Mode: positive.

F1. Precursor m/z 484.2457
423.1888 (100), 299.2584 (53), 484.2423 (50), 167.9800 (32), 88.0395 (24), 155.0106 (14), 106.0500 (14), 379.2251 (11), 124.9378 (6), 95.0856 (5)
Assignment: Small ions: 106.0500 C3H8NO3+, 95.0856 C7H11+, 88.0395 C3H6NO2+. It comes off at 5.3 min.

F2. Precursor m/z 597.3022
337.2742 (100, C21H37O3+), 95.0857 (16, C7H11+), 81.0702 (14, C6H9+), 83.0859 (7, C6H11+), 109.1015 (6, C8H13+), 93.0700 (5, C7H9+)
Assignment: A weak lead: LPI 18:2, C27H49O12P, [M+H]+. It comes off at 5.4 min.

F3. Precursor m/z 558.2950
499.2229 (100, C23H41KO7P+), 162.9559 (77, C2H5KO4P+), 86.0966 (71, C5H12N+), 558.2963 (54, C26H50KNO7P+ (precursor)), 337.2747 (9, C21H37O3+), 104.1069 (7, C5H14NO+)
Assignment: Likely formula C26H50NO7P ([M+K]+, ion C26H50KNO7P+). It comes off at 5.5 min.

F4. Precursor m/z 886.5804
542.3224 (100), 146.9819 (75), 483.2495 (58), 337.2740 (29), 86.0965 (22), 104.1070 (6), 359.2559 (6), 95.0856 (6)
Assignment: Small ions: 104.1070 C5H14NO+, 95.0856 C7H11+, 86.0965 C5H12N+. Often a marker: 86.0965 (leucine or isoleucine immonium); isomers are possible. It comes off at 5.5 min.

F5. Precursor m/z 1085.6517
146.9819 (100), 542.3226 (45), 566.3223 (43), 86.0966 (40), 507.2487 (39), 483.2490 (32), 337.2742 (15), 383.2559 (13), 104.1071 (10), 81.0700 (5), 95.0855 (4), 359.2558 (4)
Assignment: Small ions: 104.1071 C5H14NO+, 86.0966 C5H12N+. Often a marker: 86.0966 (leucine or isoleucine immonium); isomers are possible. It comes off at 5.6 min.

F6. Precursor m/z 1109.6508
146.9819 (100, C2H5NaO4P+), 566.3226 (68), 507.2487 (58), 86.0966 (46, C5H12N+), 383.2562 (20), 104.1071 (10, C5H14NO+), 542.3209 (9), 590.3204 (8), 483.2486 (8), 531.2486 (7), 361.2742 (7), 95.0858 (5, C7H11+), 91.0542 (5, C7H7+), 81.0701 (5, C6H9+)
Assignment: Ion formula probably C56H100N2NaO14P2+. Class: Glycerophospholipids. It comes off at 5.6 min.

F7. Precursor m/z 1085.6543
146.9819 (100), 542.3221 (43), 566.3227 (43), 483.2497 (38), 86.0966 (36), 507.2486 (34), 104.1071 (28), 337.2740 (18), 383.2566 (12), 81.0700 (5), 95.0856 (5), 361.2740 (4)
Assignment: Small ions: 104.1071 C5H14NO+, 95.0856 C7H11+, 86.0966 C5H12N+, 81.0700 C6H9+. Often a marker: 104.1071 (choline), 86.0966 (leucine or isoleucine immonium); isomers are possible. It comes off at 5.6 min.

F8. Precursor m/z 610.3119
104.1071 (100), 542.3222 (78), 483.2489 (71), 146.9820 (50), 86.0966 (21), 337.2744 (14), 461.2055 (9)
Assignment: Small ions: 104.1071 C5H14NO+, 86.0966 C5H12N+. Often a marker: 104.1071 (choline), 86.0966 (leucine or isoleucine immonium); isomers are possible. Formula candidates: C29H50NNaO9P+ (98% of fragment height). It comes off at 5.6 min.

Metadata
Organism or sample type: Mus musculus
Instrument: Q Exactive
Preparation in this study: Feces homogenized in 50% MeOH/water 1:10 w/v, dried, resuspended with sulfadimethoxine standard. Kinetex polar C18 UPLC, Q Exactive Orbitrap, positive ESI, data-dependent MS/MS.
Method: LC-MS/MS positive mode, Q Exactive, C18
Extract: 50% methanol in water
Material: feces
Title: Sex differences in HCC mouse fecal
Accession: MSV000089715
